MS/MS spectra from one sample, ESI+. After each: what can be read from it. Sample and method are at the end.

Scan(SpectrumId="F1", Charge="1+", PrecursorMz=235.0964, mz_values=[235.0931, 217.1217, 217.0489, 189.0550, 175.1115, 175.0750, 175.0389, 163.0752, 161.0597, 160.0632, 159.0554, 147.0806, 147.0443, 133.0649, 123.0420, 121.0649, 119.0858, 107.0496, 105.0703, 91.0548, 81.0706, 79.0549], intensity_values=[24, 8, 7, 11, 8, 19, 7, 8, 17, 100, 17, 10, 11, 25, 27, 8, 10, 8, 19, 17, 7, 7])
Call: Ion formula C13H15O4+; adduct and structure open. Retention time: 8.5 min.

Scan(SpectrumId="F2", Charge="1+", PrecursorMz=164.0705, mz_values=[147.0804, 147.0650, 137.0961, 137.0599, 129.0547, 123.0806, 123.0443, 122.0840, 122.0683, 119.0858, 111.0444, 105.0703, 103.0394, 99.0445, 95.0496, 91.0547, 87.0446, 85.0290, 83.0497, 81.0341, 73.0290, 71.0498], intensity_values=[15, 14, 35, 24, 35, 31, 14, 27, 15, 27, 51, 14, 32, 15, 21, 21, 17, 91, 100, 16, 15, 16], label=["", "", "", "C8H9O2+", "", "", "C7H7O2+", "", "", "", "C6H7O2+", "C8H9+", "", "C5H7O2+", "C6H7O+", "C7H7+", "C4H7O2+", "C4H5O2+", "C5H7O+", "C5H5O+", "C3H5O2+", "C4H7O+"])
Call: Ion formula probably C9H10NO2+. This scan alone may not settle the call. (p = 0.84). Retention time: 8.5 min.

Scan(SpectrumId="F3", Charge="1+", PrecursorMz=300.1343, mz_values=[283.2015, 283.1294, 269.1283, 255.1337, 240.1251, 237.1961, 226.1092, 201.1234, 155.1066, 138.0551, 130.0863, 116.0711, 109.1015, 102.0918, 100.0398, 99.0445, 95.0860, 86.0970, 84.0814, 84.0450, 82.0657, 70.0658], intensity_values=[54, 23, 53, 21, 10, 29, 10, 22, 19, 10, 22, 9, 10, 20, 16, 10, 21, 18, 100, 10, 24, 16], label=["", "", "", "", "", "", "", "", "", "C7H8NO2+", "C6H12NO2+", "C5H10NO2+", "C8H13+", "C5H12NO+", "C4H6NO2+", "C5H7O2+", "C7H11+", "C5H12N+", "C5H10N+", "C4H6NO+", "C5H8N+", "C4H8N+"])
Call: Ion formula probably C16H18N3O3+. Another ion of the same compound would help confirm this. (p = 0.51). Retention time: 8.5 min.

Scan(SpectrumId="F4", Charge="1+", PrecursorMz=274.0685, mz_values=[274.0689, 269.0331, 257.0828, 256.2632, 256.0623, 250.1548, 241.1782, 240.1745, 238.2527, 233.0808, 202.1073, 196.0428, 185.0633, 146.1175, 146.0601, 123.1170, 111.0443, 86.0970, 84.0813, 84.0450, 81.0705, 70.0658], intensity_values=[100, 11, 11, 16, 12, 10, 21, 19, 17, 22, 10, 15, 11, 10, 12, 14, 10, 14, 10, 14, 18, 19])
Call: Ion formula probably C12H13NNaO5+. Another ion of the same compound would help confirm this. Retention time: 8.5 min.

Scan(SpectrumId="F5", Charge="1+", PrecursorMz=260.0894, mz_values=[260.0885, 243.1213, 225.1118, 216.0627, 211.1461, 207.1017, 200.0704, 197.1160, 179.1065, 174.0527, 169.1174, 144.0656, 137.0600, 111.0444, 101.0602, 99.0446, 99.0081, 86.0970, 85.0654, 84.0450, 81.0341, 72.0815], intensity_values=[100, 4, 6, 5, 16, 4, 3, 4, 5, 6, 7, 7, 3, 3, 3, 10, 3, 10, 3, 13, 3, 6], label=["C12H15NNaO4+ precursor", "", "", "C10H11NNaO3+", "", "C12H15O3+", "C12H10NO2+", "", "C11H15O2+", "C8H9NNaO2+", "", "C6H10NO3+", "C8H9O2+", "C6H7O2+", "C5H9O2+", "C5H7O2+", "C4H3O3+", "C5H12N+", "C5H9O+", "C4H6NO+", "C5H5O+", "C4H10N+"])
Call: Ion formula probably C12H15NNaO4+. Another ion of the same compound would help confirm this. (p = 0.79). Retention time: 8.6 min.

Scan(SpectrumId="F6", Charge="1+", PrecursorMz=263.1370, mz_values=[263.1366, 245.1510, 219.1105, 178.0610, 152.0682, 136.0756, 134.0577, 119.0494, 112.0760, 109.0262, 108.0423, 107.0496, 105.0703, 95.0498, 91.0547, 81.0705, 70.0658], intensity_values=[100, 1, 1, 1, 23, 1, 12, 1, 6, 1, 32, 1, 1, 1, 1, 1, 1], label=["C12H20N2NaO3+ precursor", "", "C10H16N2NaO2+", "", "C6H11NNaO2+", "", "C6H9NNaO+", "", "C6H10NO+", "C4H6NaO2+", "C4H7NNaO+", "", "", "", "", "", "C4H8N+"])
Call: Ion formula probably C12H20N2NaO3+. (p = 0.70). Retention time: 8.6 min.
Structure candidates for C12H20N2O3 [M+Na]+, most likely first: 1-[1-[1-(2-oxopyrrolidin-1-yl)ethoxy]ethyl]pyrrolidin-2-one, CC(OC(C)N1CCCC1=O)N1CCCC1=O: 0.28; C=C(C)C(=O)NC(C)OC(C)NC(=O)C(=C)C: 0.07; none of these: 0.65

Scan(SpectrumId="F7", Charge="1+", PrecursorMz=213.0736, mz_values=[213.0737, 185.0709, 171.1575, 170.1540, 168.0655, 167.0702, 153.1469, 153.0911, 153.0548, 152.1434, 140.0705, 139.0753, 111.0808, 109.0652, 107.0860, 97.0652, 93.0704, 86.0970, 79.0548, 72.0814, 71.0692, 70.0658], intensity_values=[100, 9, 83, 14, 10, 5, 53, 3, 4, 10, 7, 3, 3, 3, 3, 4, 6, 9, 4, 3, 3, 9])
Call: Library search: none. No confident formula. Fragments with one fitting formula: 168.0655 C8H10NO3+, 140.0705 C7H10NO2+, 97.0652 C6H9O+. Retention time: 8.5 min.

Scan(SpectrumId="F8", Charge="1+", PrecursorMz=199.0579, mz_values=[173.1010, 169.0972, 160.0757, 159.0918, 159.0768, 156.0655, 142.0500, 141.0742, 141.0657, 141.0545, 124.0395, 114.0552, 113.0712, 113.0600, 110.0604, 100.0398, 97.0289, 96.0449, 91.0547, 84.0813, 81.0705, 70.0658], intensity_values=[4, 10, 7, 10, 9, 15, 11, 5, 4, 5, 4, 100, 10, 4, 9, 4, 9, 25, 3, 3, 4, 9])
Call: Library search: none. No confident formula. Fragments with one fitting formula: 142.0500 C6H8NO3+, 96.0449 C5H6NO+. Retention time: 8.5 min.

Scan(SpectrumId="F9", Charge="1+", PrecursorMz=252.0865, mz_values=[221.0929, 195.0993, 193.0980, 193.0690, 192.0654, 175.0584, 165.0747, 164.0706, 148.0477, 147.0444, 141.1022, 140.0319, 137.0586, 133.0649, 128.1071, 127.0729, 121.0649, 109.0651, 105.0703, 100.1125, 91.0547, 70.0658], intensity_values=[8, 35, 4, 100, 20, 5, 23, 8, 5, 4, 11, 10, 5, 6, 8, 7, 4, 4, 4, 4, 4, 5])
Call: Ion formula C12H14NO5+; adduct and structure open. This scan alone may not settle the call. Much of the strong signal is not assigned to this ion. Retention time: 8.5 min.

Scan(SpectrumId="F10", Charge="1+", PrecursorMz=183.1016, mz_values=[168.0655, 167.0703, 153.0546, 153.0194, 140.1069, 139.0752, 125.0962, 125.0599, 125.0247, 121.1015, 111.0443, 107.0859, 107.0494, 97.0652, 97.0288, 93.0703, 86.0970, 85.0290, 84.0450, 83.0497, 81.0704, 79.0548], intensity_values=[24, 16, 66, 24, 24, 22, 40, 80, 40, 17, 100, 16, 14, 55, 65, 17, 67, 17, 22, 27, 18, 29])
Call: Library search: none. No confident formula. Fragments with one fitting formula: 153.0546 C8H9O3+, 125.0962 C8H13O+, 125.0599 C7H9O2+, 121.1015 C9H13+, 111.0443 C6H7O2+, 107.0859 C8H11+, 107.0494 C7H7O+, 97.0652 C6H9O+, 97.0288 C5H5O2+, 93.0703 C7H9+, 85.0290 C4H5O2+, 83.0497 C5H7O+, 81.0704 C6H9+, 79.0548 C6H7+. Retention time: 8.5 min.

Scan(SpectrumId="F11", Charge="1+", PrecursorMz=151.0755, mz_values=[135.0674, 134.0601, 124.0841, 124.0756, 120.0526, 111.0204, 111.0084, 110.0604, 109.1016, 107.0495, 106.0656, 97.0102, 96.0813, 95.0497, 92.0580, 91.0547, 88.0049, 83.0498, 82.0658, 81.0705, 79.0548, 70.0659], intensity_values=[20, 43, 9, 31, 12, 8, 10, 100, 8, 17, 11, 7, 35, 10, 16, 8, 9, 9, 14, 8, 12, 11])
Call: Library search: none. No confident formula. Fragments with one fitting formula: 110.0604 C6H8NO+, 107.0495 C7H7O+, 106.0656 C7H8N+, 95.0497 C6H7O+, 91.0547 C7H7+, 83.0498 C5H7O+, 82.0658 C5H8N+, 81.0705 C6H9+, 79.0548 C6H7+. Retention time: 8.5 min.

Scan(SpectrumId="F12", Charge="1+", PrecursorMz=265.0970, mz_values=[265.0970, 247.1291, 247.0863, 235.0867, 219.0916, 207.0915, 206.0838, 203.1064, 201.1275, 187.1118, 185.0711, 175.1114, 175.0754, 161.0960, 159.1167, 159.0803, 139.0728, 135.0805, 127.0728, 121.0650, 119.0858, 105.0703], intensity_values=[100, 2, 15, 3, 5, 5, 25, 2, 2, 2, 2, 2, 4, 2, 2, 2, 3, 4, 4, 2, 4, 3], label=["C16H13N2O2+ precursor", "", "C16H11N2O+", "C15H11N2O+", "C15H11N2+", "C14H11N2+", "C14H10N2+•", "", "", "", "C11H9N2O+", "", "", "", "", "", "", "", "", "C8H9O+", "", "C8H9+"])
Call: Likely formula C16H12N2O2 ([M+H]+, ion C16H13N2O2+). (p = 0.89). Retention time: 8.4 min.
Structure candidates for C16H12N2O2 [M+H]+, most likely first: Perlolyrine, OCc1ccc(-c2nccc3c2[nH]c2ccccc23)o1: 0.47; OCc1ccc(-c2nccc3[nH]c4ccccc4c23)o1: 0.04; none of these: 0.49

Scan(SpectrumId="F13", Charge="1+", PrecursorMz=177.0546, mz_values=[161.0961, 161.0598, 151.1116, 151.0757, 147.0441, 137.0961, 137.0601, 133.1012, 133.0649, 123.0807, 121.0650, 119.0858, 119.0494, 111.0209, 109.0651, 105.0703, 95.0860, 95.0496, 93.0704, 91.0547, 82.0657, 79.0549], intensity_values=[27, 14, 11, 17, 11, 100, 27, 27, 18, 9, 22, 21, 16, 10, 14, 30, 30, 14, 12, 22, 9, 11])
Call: Ion formula C10H9O3+; adduct and structure open. Much of the strong signal is not assigned to this ion. Retention time: 8.5 min.

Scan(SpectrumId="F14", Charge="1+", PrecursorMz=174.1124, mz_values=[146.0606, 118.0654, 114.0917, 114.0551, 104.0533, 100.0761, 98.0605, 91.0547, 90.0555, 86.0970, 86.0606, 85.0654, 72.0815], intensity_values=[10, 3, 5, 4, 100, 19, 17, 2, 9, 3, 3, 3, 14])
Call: Likely formula C8H15NO3 ([M+H]+, ion C8H16NO3+). Much of the strong signal is not assigned to this ion. Retention time: 8.6 min.

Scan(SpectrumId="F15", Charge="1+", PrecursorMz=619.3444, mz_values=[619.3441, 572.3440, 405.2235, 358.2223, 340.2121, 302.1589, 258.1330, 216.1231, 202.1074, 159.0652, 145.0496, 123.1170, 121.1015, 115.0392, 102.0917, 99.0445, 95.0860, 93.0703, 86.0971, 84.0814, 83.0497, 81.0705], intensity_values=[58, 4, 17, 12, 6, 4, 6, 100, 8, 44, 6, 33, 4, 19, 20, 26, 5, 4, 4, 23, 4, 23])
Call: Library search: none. Ranked ion formulas (unconfirmed): C29H51N2O12+ (score 0.09, explains 94%). Fragments with one fitting formula: 123.1170 C9H15+, 115.0392 C5H7O3+, 102.0917 C5H12NO+, 99.0445 C5H7O2+, 95.0860 C7H11+, 84.0814 C5H10N+, 81.0705 C6H9+. Retention time: 8.6 min.

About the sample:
Organism listed for the study: Streptomyces
MS platform: Q Exactive
Study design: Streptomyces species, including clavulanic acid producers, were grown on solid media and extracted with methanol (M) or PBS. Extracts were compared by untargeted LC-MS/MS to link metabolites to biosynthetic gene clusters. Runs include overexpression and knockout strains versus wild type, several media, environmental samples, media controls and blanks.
Sample: extract: methanol
Study: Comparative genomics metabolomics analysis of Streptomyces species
